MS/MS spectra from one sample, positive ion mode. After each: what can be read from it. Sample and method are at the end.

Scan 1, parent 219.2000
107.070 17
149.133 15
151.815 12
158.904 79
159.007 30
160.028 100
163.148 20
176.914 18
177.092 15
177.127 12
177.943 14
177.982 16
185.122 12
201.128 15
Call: Fragments with one fitting formula: 149.133 C11H17+. Eluted at 324 s.

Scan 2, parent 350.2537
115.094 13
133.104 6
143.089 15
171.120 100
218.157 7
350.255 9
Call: Tentative formulas, best first: C21H36NOS+ (score 0.39, explains 79%). Eluted at 328 s.

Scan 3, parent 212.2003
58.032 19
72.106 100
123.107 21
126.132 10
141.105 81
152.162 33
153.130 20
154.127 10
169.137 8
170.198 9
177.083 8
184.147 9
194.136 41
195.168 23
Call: Best ion formula, uncertain: C13H26NO+. This scan alone may not settle the call. Much of the strong signal is not assigned to this ion. Eluted at 1665 s.

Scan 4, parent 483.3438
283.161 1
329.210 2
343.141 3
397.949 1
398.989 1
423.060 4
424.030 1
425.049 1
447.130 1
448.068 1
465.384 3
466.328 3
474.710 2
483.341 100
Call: Best ion formula, uncertain: C29H48NaO4+. This ion alone may not settle the call. Eluted at 1021 s.

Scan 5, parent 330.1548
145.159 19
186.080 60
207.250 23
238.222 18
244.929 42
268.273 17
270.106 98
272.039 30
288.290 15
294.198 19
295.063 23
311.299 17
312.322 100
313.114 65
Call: Fragments with one fitting formula: 145.159 C9H21O+. Eluted at 191 s.

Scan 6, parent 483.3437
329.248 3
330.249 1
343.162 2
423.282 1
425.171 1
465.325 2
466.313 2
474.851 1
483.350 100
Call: Best ion formula, uncertain: C29H48NaO4+. This ion alone may not settle the call. Eluted at 966 s.

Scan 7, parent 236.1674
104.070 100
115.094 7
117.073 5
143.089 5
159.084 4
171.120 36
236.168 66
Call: Tentative formulas, best first: C11H26NO2S+ (score 0.76, explains 88%). The first would be C11H25NO2S as [M+H]+. If C11H26NO2S+: main product ions: 171.120 C10H19S+, 159.084 C8H15OS+, 143.089 C8H15S+, 117.073 C6H13S+, 104.070 C4H10NO2+. Eluted at 36 s.

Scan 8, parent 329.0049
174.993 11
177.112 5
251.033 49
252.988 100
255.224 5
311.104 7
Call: Likely formula C10H14N2O4S2 ([M+K]+, ion C10H14KN2O4S2+). This scan alone may not settle the call. Eluted at 236 s.
Fragment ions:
252.988 C8H10KN2OS2+ (C2H4O3 lost)
174.993 C3H8KN2O2S+

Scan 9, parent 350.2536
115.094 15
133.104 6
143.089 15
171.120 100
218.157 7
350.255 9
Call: Tentative formulas, best first: C21H36NOS+ (score 0.37, explains 82%). Eluted at 726 s.

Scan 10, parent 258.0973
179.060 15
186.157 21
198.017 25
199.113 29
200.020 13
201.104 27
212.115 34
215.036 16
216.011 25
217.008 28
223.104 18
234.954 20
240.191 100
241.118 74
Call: No confident match or formula. Eluted at 560 s.

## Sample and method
Mass spectrometer: LTQ Velos ETD
Run type: blank
Method: LC-MS/MS lipidomics, positive mode
Dataset: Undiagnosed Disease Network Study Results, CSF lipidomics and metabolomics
